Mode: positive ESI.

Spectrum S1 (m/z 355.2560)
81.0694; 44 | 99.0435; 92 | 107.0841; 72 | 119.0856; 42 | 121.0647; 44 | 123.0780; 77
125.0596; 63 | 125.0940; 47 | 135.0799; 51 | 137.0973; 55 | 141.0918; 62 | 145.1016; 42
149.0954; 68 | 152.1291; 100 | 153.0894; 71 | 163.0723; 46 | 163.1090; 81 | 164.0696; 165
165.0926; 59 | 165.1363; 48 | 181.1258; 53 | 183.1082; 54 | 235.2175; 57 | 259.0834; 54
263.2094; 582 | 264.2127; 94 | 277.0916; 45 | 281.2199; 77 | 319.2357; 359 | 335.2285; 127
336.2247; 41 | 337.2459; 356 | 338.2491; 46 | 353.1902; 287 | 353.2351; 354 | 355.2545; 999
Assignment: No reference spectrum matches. Candidate ion formulas, none certain: C19H35N2O4+ 0.38. Neutral losses: H2O to 337.2459, 2 H2O to 319.2357. RT 4.0 min.

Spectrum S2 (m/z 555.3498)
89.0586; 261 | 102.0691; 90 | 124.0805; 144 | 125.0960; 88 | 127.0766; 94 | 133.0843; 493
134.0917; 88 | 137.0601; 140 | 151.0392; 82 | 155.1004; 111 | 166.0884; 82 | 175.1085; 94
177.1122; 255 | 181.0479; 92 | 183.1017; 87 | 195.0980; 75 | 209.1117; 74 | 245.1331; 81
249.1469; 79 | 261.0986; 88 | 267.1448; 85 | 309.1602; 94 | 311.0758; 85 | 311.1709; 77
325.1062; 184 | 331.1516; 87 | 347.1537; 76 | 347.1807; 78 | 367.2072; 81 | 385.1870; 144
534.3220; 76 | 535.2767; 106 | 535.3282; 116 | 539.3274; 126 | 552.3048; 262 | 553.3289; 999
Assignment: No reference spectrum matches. No formula scored well. Fragments with one fitting formula: 89.0586 C4H9O2+. Possible markers: 89.0586 (polyethylene glycol unit). RT 4.0 min.

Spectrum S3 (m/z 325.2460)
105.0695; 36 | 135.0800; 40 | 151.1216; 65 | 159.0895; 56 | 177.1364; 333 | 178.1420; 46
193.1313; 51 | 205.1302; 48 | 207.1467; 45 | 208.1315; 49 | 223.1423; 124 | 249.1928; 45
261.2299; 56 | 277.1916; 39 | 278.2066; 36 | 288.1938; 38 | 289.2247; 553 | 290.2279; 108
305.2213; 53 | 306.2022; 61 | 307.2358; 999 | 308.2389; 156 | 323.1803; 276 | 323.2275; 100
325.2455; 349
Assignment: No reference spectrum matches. Candidate ion formulas, none certain: C18H33N2O3+ 0.50. Neutral losses: H2O to 307.2358, 2 H2O to 289.2247. RT 4.0 min.

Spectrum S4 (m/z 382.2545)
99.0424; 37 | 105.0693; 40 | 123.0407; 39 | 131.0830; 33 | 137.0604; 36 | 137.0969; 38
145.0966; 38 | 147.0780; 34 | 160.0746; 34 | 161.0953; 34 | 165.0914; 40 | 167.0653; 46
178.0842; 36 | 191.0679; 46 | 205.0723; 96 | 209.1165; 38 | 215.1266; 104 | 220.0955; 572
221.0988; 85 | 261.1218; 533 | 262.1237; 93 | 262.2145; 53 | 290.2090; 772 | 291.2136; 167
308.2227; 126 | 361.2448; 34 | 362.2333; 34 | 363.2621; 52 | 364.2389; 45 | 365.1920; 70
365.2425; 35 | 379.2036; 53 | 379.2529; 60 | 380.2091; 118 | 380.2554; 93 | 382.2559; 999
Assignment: Best ion formula, uncertain: C21H36NO5+. This scan alone may not settle the call. RT 4.1 min.

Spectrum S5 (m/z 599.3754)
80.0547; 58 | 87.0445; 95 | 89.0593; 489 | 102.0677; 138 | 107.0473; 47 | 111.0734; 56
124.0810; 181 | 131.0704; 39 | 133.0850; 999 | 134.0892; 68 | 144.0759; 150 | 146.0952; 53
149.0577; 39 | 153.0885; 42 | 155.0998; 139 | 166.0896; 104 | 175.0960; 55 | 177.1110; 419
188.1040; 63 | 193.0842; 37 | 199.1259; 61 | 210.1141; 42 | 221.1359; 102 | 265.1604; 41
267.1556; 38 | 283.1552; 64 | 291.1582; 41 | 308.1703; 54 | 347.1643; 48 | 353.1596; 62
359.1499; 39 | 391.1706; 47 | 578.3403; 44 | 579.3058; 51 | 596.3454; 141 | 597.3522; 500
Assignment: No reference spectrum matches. No formula scored well. Fragments with one fitting formula: 89.0593 C4H9O2+, 87.0445 C4H7O2+. Possible markers: 89.0593 (polyethylene glycol unit). RT 4.1 min.

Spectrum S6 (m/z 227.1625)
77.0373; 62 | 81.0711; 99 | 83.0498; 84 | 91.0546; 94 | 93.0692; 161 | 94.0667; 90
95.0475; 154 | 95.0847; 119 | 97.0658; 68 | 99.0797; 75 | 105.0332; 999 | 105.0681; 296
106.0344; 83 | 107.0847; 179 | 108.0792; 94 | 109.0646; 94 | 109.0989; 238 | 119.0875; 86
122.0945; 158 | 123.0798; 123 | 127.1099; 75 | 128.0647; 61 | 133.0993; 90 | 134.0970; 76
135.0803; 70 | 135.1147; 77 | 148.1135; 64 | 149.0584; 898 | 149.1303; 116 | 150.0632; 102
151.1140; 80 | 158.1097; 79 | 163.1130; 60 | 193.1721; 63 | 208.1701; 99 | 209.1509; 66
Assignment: The ion is C13H23O3+. This ion alone may not settle the call. Some main peaks are unassigned, so the spectrum may be mixed. RT 4.1 min.

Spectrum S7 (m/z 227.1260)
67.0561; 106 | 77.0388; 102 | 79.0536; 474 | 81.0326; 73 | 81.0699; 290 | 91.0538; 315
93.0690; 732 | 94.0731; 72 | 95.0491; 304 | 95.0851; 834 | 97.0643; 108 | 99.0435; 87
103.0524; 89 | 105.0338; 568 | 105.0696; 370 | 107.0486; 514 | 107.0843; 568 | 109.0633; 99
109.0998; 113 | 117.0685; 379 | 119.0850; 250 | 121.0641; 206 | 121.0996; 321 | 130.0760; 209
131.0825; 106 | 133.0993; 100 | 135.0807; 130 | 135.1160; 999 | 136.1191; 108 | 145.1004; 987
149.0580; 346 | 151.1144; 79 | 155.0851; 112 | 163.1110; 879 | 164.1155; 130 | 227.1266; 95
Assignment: C12H19O4+; most likely C12H18O4 as [M+H]+. No structure assigned. RT 4.1 min.
Assigned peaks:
- 67.0561: C5H7+
- 77.0388: C6H5+
- 79.0536: C6H7+
- 81.0326: C5H5O+
- 81.0699: C6H9+
- 91.0538: C7H7+
- 93.0690: C7H9+
- 95.0491: C6H7O+
- 95.0851: C7H11+
- 97.0643: C6H9O+
- 99.0435: C5H7O2+
- 105.0338: C7H5O+
- 105.0696: C8H9+
- 107.0486: C7H7O+
- 107.0843: C8H11+
- 109.0633: C7H9O+
- 109.0998: C8H13+
- 117.0685: C9H9+
- 119.0850: C9H11+
- 121.0641: C8H9O+
- 121.0996: C9H13+
- 135.0807: C9H11O+ (C3H8O3 lost)
- 135.1160: C10H15+ (C2H4O4 lost)
- 145.1004: C11H13+ (CH6O4 lost)
- 155.0851: C12H11+ (H8O4 lost)
- 163.1110: C11H15O+ (CH2O2 + H2O lost)
- 227.1266: precursor

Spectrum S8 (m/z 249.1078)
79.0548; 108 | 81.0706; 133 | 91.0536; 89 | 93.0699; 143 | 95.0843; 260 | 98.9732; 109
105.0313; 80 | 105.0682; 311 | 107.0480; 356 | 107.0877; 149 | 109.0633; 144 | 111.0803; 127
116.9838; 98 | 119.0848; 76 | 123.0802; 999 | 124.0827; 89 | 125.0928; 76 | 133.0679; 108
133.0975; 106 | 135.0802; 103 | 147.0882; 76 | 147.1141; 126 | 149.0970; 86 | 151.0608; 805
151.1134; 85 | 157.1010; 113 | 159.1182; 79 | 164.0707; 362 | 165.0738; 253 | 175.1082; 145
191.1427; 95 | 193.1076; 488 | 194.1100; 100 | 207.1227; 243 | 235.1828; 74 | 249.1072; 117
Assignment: C12H18NaO4+; most likely C12H18O4 as [M+Na]+. No structure assigned. This ion alone may not settle the call. RT 4.2 min.
Assigned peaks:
- 79.0548: C6H7+
- 81.0706: C6H9+
- 93.0699: C7H9+
- 105.0313: C5H6NaO+
- 111.0803: C7H11O+
- 123.0802: C8H11O+
- 125.0928: C6H14NaO+
- 149.0970: C10H13O+
- 151.1134: C10H15O+ (C2H3NaO3 lost)
- 157.1010: C12H13+ (H5NaO4 lost)
- 175.1082: C10H16NaO+ (C2H2O3 lost)

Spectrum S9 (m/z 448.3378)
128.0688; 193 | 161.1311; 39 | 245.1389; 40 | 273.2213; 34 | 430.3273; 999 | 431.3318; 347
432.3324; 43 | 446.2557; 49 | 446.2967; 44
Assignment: The ion is C27H46NO4+. Class: Steroids and steroid derivatives. This scan alone may not settle the call. RT 4.2 min.
Assigned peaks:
- 430.3273: C27H44NO3+ (H2O lost)

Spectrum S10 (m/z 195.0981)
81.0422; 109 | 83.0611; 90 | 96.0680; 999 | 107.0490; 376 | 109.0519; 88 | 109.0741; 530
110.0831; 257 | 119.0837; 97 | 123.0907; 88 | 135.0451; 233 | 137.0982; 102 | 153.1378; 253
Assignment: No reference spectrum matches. No formula scored well. Fragments with one fitting formula: 83.0611 C4H7N2+. RT 4.2 min.

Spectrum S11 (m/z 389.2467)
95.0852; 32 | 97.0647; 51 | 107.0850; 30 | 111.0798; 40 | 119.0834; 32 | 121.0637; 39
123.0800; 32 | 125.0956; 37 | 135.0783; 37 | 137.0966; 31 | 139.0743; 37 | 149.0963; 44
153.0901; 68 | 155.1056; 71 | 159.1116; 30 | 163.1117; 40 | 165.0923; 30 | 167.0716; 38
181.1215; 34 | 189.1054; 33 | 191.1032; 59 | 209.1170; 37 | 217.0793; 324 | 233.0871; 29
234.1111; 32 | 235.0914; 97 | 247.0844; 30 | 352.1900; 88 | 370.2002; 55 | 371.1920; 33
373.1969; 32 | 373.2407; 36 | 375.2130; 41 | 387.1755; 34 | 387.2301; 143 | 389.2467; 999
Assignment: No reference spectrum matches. Candidate ion formulas, none certain: C19H37N2O4S+ 0.10. RT 4.2 min.

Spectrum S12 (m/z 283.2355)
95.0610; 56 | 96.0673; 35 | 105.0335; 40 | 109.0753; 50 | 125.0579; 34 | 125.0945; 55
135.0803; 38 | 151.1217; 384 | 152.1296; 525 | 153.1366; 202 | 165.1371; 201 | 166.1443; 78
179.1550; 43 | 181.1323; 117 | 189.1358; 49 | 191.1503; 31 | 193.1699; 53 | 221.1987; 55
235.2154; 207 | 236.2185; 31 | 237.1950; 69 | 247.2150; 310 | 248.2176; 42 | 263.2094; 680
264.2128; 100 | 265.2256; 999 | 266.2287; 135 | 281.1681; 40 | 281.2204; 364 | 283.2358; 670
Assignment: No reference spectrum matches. Candidate ion formulas, none certain: C16H31N2O2+ 0.56. Assuming C16H31N2O2+: assigned ions: 265.2256 C16H29N2O+, 247.2150 C16H27N2+, 237.1950 C14H25N2O+, 235.2154 C15H27N2+, 193.1699 C12H21N2+, 181.1323 C10H17N2O+, 179.1550 C11H19N2+, 165.1371 C10H17N2+, 151.1217 C9H15N2+, 125.0945 C8H13O+, 109.0753 C6H9N2+, 105.0335 C7H5O+, 95.0610 C5H7N2+. Neutral losses: H2O to 265.2256, 2 H2O to 247.2150. RT 4.2 min.

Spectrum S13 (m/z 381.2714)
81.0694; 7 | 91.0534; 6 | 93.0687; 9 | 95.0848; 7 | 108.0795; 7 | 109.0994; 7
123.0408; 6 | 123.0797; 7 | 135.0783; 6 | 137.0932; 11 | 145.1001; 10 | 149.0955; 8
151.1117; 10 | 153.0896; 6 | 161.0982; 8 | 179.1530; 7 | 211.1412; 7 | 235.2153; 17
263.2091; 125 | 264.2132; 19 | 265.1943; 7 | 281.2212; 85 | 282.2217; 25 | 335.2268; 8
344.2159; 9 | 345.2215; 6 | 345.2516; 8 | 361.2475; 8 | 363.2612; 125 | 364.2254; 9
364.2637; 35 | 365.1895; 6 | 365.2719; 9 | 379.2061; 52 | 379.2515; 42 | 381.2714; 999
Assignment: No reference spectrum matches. Candidate ion formulas, none certain: C21H37N2O4+ 0.44. Neutral losses: H2O to 363.2612, C6H10O4 to 235.2153. RT 4.3 min.

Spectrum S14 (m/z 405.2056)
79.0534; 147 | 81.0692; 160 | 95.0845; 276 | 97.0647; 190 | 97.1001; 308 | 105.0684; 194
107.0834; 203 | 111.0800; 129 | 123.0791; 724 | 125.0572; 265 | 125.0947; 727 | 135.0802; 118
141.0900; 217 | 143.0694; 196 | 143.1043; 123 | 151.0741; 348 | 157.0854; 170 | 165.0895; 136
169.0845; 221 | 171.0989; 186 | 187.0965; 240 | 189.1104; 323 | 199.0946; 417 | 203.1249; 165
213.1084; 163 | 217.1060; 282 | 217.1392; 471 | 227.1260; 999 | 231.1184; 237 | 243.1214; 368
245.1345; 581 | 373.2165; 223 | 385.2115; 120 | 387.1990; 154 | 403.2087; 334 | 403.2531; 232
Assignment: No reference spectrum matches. Candidate ion formulas, none certain: C18H33N2O6S+ 0.26; C21H29N2O6+ 0.08. Fragments with one fitting formula: 97.1001 C7H13+. RT 4.4 min.

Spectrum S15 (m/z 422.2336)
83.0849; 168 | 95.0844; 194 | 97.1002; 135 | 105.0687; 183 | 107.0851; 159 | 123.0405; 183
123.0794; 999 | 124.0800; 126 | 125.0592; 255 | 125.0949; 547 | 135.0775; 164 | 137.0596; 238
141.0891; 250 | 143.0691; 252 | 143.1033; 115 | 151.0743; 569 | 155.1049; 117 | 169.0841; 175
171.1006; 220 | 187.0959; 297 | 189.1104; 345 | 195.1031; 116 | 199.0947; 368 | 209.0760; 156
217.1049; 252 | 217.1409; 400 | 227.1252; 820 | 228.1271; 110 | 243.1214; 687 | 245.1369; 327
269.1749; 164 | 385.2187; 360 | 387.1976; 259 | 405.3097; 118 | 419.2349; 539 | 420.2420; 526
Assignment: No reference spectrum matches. No formula scored well. Neutral losses: H2O + NH3 to 387.1976. Fragments with one fitting formula: 97.1002 C7H13+, 83.0849 C6H11+. RT 4.4 min.

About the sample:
Organism: Homo sapiens
MS platform: impact
This injection: clinical group: healthy; method: C18 reverse phase, positive ESI, Bruker Maxis Impact; extract: methanol-water (1:1); material: feces
Project: SEED Grants - - Fecal
